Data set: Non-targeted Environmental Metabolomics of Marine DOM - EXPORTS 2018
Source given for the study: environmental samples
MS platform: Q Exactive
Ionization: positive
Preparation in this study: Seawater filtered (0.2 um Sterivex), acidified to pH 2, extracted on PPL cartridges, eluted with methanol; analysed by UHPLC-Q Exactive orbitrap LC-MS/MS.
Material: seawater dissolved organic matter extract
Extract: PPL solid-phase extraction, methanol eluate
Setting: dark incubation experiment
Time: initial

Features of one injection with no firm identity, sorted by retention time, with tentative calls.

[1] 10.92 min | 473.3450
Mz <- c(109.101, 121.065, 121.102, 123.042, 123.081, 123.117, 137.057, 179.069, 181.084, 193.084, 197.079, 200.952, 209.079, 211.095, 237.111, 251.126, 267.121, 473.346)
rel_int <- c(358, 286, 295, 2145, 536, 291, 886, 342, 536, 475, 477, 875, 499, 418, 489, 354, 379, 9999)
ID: C24H50NaO7+; most likely C24H50O7 as [M+Na]+. No structure assigned. Class: Organooxygen compounds. Another ion of the same compound would help confirm this.
Peak formulas, by exact mass: m/z 109.101 C8H13+; m/z 121.065 C8H9O+; m/z 121.102 C9H13+; m/z 123.117 C9H15+; m/z 473.346 C24H50NaO7+ (precursor)

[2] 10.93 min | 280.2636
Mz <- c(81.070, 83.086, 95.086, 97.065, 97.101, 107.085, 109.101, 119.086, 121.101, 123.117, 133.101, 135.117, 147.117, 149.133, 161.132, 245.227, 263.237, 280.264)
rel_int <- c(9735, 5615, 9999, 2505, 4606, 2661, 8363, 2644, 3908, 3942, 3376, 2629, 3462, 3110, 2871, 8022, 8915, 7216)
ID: Likely the lipid FA 18:2 amide (C18H33NO, [M+H]+).
Peak formulas, by exact mass: m/z 81.070 C6H9+; m/z 83.086 C6H11+; m/z 95.086 C7H11+; m/z 97.065 C6H9O+; m/z 97.101 C7H13+; m/z 107.085 C8H11+; m/z 109.101 C8H13+; m/z 119.086 C9H11+; m/z 121.101 C9H13+; m/z 123.117 C9H15+; m/z 133.101 C10H13+; m/z 135.117 C10H15+; m/z 147.117 C11H15+; m/z 149.133 C11H17+; m/z 245.227 C18H29+; m/z 263.237 C18H31O+; m/z 280.264 C18H34NO+ (precursor)

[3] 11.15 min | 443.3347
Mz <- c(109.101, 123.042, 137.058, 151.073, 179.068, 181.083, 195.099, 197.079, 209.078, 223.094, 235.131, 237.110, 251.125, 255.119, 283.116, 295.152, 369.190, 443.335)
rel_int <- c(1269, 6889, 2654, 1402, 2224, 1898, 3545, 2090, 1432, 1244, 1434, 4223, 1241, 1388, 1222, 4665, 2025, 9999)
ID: Tentative composition C23H48NaO6+. Another ion of the same compound would help confirm this.
Peak formulas, by exact mass: m/z 109.101 C8H13+; m/z 443.335 C23H48NaO6+ (precursor)

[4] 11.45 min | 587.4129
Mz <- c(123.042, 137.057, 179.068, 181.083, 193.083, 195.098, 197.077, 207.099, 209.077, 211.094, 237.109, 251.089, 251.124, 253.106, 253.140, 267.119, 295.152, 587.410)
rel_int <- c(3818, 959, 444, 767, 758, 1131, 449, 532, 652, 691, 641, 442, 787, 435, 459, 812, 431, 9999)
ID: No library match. No formula scored well.

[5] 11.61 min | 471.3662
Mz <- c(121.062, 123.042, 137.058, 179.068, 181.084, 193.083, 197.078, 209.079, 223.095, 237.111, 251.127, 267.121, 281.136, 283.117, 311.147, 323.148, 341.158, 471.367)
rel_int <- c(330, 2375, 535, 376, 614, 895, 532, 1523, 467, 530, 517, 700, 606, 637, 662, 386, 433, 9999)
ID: C25H52NaO6+; most likely C25H52O6 as [M+Na]+. No structure assigned. Another ion of the same compound would help confirm this.

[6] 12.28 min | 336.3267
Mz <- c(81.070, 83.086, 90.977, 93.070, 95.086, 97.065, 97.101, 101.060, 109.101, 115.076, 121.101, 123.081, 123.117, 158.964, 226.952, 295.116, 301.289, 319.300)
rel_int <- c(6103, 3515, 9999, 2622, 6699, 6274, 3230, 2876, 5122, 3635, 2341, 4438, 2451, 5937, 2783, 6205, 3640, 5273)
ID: Composition C22H42NO+; not identified further.
Peak formulas, by exact mass: m/z 81.070 C6H9+; m/z 83.086 C6H11+; m/z 93.070 C7H9+; m/z 95.086 C7H11+; m/z 97.065 C6H9O+; m/z 97.101 C7H13+; m/z 109.101 C8H13+; m/z 121.101 C9H13+; m/z 123.117 C9H15+; m/z 301.289 C22H37+; m/z 319.300 C22H39O+

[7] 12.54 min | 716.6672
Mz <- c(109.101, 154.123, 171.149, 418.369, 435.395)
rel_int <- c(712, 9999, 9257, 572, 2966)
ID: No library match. Ranked ion formulas (unconfirmed): C45H86N3O3+ 0.43. By mass alone: 171.149 C9H19N2O+, 154.123 C9H16NO+, 109.101 C8H13+.

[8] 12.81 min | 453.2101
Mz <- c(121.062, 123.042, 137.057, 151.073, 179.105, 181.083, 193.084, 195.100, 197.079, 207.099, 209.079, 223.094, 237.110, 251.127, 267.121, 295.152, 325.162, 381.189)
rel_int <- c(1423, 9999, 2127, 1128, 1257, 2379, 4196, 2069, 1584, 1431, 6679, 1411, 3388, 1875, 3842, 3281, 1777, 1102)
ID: C21H34NaO9+; most likely C21H34O9 as [M+Na]+. No structure assigned.
Peak formulas, by exact mass: m/z 121.062 C6H10NaO+; m/z 123.042 C5H8NaO2+; m/z 137.057 C6H10NaO2+; m/z 151.073 C7H12NaO2+; m/z 179.105 C9H16NaO2+; m/z 181.083 C8H14NaO3+; m/z 193.084 C9H14NaO3+; m/z 195.100 C9H16NaO3+; m/z 197.079 C8H14NaO4+; m/z 207.099 C10H16NaO3+; m/z 209.079 C9H14NaO4+; m/z 223.094 C10H16NaO4+; m/z 237.110 C11H18NaO4+; m/z 251.127 C14H19O4+; m/z 267.121 C12H20NaO5+; m/z 295.152 C14H24NaO5+; m/z 325.162 C15H26NaO6+; m/z 381.189 C18H30NaO7+
